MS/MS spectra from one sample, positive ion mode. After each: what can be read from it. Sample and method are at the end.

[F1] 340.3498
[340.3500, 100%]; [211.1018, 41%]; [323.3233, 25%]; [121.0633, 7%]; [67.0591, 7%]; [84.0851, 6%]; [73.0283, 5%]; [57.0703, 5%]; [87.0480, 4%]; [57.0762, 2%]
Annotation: Fragments with one fitting formula: 73.0283 C3H5O2+, 57.0703 C4H9+. Elutes at 4.5 min.

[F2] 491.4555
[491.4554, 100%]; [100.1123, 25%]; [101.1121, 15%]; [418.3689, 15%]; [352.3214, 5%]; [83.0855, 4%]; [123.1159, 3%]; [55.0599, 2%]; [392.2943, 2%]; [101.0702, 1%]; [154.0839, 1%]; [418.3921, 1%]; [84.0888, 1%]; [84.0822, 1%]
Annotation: Fragments with one fitting formula: 100.1123 C6H14N+, 83.0855 C6H11+. Elutes at 4.7 min.

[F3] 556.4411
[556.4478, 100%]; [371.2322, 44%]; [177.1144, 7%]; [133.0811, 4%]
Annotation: Best ion formula, uncertain: C28H62NO9+. Elutes at 4.6 min.

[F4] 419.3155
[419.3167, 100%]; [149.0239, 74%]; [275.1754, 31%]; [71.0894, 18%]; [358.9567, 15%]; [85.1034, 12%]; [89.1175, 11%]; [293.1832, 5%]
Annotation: Likely formula C26H42O4 ([M+H]+, ion C26H43O4+). Elutes at 4.7 min.

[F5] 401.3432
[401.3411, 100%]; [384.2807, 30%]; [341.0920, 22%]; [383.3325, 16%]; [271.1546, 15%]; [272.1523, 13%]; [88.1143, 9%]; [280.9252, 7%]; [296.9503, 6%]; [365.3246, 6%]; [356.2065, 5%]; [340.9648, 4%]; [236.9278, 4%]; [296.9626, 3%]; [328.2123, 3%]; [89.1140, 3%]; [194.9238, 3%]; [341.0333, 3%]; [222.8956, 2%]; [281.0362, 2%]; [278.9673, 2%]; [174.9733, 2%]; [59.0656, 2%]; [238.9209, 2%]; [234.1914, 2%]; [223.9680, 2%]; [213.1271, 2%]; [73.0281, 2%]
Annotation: Best ion formula, uncertain: C27H45O2+. A better scan would help confirm this. Elutes at 3.8 min.

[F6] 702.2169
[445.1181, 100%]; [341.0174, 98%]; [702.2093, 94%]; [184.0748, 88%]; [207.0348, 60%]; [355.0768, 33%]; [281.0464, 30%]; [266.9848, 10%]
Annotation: Likely siloxane background ion. A better scan would help confirm this. Elutes at 4.8 min.

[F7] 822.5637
[804.5538, 100%] "C46H79NO8P+ (H2O lost)"; [822.5657, 84%] "C46H81NO9P+ (precursor)"; [184.0741, 24%] "C5H15NO4P+"
Annotation: Likely the lipid PC 38:6;O (C46H80NO9P, [M+H]+). Elutes at 4.4 min.

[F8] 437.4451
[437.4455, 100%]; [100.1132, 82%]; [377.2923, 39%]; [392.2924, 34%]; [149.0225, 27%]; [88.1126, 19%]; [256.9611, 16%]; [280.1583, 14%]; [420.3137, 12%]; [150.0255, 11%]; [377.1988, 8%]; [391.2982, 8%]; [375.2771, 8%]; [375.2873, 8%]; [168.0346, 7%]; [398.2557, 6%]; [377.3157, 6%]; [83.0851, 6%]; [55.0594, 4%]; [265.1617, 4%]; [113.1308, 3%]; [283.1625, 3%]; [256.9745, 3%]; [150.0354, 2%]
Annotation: Fragments with one fitting formula: 100.1132 C6H14N+, 88.1126 C5H14N+, 83.0851 C6H11+. Elutes at 4.5 min.

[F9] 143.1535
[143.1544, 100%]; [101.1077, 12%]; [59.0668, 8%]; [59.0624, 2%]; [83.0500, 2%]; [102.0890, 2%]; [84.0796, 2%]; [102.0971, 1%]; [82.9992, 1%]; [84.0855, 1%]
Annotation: Best ion formula, uncertain: C8H19N2+. A better scan would help confirm this. Elutes at 4.6 min.

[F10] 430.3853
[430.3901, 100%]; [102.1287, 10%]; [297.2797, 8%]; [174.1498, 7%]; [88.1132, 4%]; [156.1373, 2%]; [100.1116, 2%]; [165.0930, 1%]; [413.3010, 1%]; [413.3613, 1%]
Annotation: Fragments with one fitting formula: 102.1287 C6H16N+, 88.1132 C5H14N+. Elutes at 4.1 min.

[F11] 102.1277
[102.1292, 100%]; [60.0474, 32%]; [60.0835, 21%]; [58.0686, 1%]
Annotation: Best ion formula, uncertain: C6H16N+. Possibly formed in the source. Elutes at 4.6 min.

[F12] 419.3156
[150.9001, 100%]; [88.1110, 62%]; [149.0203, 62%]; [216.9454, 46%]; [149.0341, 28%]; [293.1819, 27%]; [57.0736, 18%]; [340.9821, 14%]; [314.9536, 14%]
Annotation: Best ion formula, uncertain: C26H43O4+. Elutes at 4.3 min.

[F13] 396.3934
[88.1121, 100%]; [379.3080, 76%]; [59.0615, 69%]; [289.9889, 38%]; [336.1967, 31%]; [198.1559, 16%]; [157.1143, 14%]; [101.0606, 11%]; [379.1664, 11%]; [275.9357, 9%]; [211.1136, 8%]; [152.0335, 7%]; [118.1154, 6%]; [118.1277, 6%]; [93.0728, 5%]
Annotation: Fragments with one fitting formula: 101.0606 C5H9O2+, 88.1121 C5H14N+, 59.0615 C2H7N2+. Elutes at 4.2 min.

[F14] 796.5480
[796.5472, 100%] "C42H80NNaO9P+ (precursor)"; [613.4830, 13%]; [737.4748, 13%] "C39H71NaO9P+ (C3H9N lost)"; [778.5333, 11%]; [184.0726, 7%]; [778.5653, 1%]; [778.5982, 1%]
Annotation: Tentatively the lipid PC 34:2;O (C42H80NO9P, [M+Na]+). This ion alone may not settle the call. Elutes at 4.4 min.

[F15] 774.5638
[756.5571, 100%] "C42H79NO8P+ (H2O lost)"; [774.5659, 61%] "C42H81NO9P+ (precursor)"; [184.0739, 22%] "C5H15NO4P+"
Annotation: Likely the lipid PC 34:2;O (C42H80NO9P, [M+H]+). Elutes at 4.4 min.

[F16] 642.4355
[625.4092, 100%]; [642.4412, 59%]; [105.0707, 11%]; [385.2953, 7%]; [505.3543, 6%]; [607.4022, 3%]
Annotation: Fragments with one fitting formula: 105.0707 C8H9+. Elutes at 4.9 min.

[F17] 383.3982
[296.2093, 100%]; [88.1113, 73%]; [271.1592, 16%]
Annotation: Best ion formula, uncertain: C24H51N2O+. A better scan would help confirm this. Elutes at 4.5 min.

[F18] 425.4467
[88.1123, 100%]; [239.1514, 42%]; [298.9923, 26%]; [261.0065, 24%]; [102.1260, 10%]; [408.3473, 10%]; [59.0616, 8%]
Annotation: Fragments with one fitting formula: 88.1123 C5H14N+, 59.0616 C2H7N2+. Elutes at 4.5 min.

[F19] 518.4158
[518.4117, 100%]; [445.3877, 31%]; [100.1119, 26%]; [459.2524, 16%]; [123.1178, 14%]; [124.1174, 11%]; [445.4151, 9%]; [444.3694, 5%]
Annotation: Fragments with one fitting formula: 123.1178 C9H15+, 100.1119 C6H14N+. Elutes at 4.7 min.

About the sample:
This injection: run type: pooled QC; method: QTOF positive mode
Project: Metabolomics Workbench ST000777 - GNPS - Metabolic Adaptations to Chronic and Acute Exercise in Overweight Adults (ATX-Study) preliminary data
